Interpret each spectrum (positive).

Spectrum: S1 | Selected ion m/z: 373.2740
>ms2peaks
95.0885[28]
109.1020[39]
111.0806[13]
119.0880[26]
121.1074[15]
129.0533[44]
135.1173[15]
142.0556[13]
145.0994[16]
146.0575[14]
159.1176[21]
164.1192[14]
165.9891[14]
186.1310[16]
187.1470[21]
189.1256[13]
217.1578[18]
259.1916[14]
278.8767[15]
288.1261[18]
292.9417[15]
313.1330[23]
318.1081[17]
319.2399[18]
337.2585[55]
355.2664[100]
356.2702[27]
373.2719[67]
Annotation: Neutral losses: H2O to 355.2664. By mass alone: 159.1176 C12H15+, 135.1173 C10H15+, 109.1020 C8H13+. It comes off at 6.2 min.

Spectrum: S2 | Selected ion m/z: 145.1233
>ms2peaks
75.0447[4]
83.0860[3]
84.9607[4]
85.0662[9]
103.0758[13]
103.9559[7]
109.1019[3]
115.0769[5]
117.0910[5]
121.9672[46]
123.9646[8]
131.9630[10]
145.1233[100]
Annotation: C8H17O2+; most likely C8H16O2 as [M+H]+. No structure assigned. It comes off at 6.2 min.

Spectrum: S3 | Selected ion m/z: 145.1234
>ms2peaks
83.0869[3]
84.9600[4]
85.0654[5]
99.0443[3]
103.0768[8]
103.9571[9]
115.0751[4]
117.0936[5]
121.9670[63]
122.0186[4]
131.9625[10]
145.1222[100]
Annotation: Neutral losses: C3H6 to 103.0768. By mass alone: 85.0654 C5H9O+. It comes off at 6.3 min.

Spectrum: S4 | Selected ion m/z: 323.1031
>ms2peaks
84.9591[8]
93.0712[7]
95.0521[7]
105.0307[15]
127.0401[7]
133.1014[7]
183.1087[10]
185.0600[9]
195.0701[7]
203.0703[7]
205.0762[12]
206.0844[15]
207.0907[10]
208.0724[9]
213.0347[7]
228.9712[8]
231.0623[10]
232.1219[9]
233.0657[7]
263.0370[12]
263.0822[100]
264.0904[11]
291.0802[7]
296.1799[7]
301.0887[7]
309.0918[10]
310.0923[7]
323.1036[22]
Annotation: Best ion formula, uncertain: C18H15N2O4+. It comes off at 6.3 min.
Peak assignments: m/z 323.1036 C18H15N2O4+ (precursor); m/z 264.0904 C16H12N2O2+•; m/z 263.0822 C16H11N2O2+; m/z 206.0844 C14H10N2+•; m/z 205.0762 C14H9N2+; m/z 203.0703 C12H11O3+; m/z 185.0600 C12H9O2+; m/z 127.0401 C6H7O3+; m/z 105.0307 C2H5N2O3+; m/z 93.0712 C7H9+

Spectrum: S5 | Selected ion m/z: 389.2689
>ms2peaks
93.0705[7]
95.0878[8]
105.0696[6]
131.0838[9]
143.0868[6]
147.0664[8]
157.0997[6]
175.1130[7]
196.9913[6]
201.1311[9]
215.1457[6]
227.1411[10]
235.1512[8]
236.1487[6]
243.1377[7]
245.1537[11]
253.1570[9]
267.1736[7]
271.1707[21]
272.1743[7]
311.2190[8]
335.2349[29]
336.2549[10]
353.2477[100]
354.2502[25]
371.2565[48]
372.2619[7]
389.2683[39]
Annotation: C24H37O4+; most likely C24H36O4 as [M+H]+. No structure assigned. Likely class: Steroids and steroid derivatives. It comes off at 6.3 min.
Possible structures (probability): 7-Ketodeoxycholic acid, CC(CCC(=O)O)C1CCC2C3C(=O)CC4CC(O)CCC4(C)C3CC(O)C12C as [M+H-H2O]+: 12%; 3,12-Diketocholanic acid, CC(CCC(=O)O)C1CCC2C3CCC4CC(=O)CCC4(C)C3CC(=O)C12C as [M+H]+: 10%; 7alpha-hydroxy-3-oxochol-4-en-24-oate, CC(CCC(=O)O)C1CCC2C3C(O)CC4=CC(=O)CCC4(C)C3CCC12C as [M+H]+: 8%; something else: 70%
Peak assignments: m/z 389.2683 C24H37O4+ (precursor); m/z 353.2477 C24H33O2+; m/z 271.1707 C18H23O2+; m/z 245.1537 C16H21O2+; m/z 175.1130 C12H15O+; m/z 147.0664 C6H11O4+; m/z 143.0868 C11H11+; m/z 105.0696 C8H9+; m/z 93.0705 C7H9+

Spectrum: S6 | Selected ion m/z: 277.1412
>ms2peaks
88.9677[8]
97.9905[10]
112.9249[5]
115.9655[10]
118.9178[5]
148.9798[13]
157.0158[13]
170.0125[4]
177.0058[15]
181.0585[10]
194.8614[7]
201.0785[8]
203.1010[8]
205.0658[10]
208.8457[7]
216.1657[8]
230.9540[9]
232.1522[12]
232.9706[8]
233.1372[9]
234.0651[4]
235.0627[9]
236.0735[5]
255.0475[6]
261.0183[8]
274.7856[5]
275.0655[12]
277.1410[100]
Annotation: Ion formula C14H22NaO4+; adduct and structure open. This ion alone may not settle the call. It comes off at 6.3 min.

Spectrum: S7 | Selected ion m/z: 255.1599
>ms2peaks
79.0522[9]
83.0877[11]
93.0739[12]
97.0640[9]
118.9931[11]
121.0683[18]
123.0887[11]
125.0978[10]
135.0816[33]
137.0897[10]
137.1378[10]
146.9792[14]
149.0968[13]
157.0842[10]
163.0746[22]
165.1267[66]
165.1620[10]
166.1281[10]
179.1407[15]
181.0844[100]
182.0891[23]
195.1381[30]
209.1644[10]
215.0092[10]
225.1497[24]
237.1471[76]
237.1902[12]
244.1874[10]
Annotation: Best ion formula, uncertain: C14H23O4+. It comes off at 6.3 min.

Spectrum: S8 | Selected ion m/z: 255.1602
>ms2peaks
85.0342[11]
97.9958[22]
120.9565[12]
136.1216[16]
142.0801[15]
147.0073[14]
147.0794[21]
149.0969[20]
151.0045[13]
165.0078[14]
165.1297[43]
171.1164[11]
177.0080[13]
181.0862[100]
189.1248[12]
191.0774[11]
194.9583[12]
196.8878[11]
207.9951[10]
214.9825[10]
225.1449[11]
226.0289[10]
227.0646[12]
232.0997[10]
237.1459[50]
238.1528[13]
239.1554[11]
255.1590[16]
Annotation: Best ion formula, uncertain: C14H23O4+. A better scan would help confirm this. Much of the strong signal is not assigned to this ion. It comes off at 6.3 min.

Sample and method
Organism: Mus musculus
Acquired on: maXis 4G
Preparation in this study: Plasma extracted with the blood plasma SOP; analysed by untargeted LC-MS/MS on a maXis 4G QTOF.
Sample: group: specific-pathogen-free mouse
Dataset: Nobel twin study blood plasma
Tags: blood, serum, twins, NAFLD, Cirrhosis
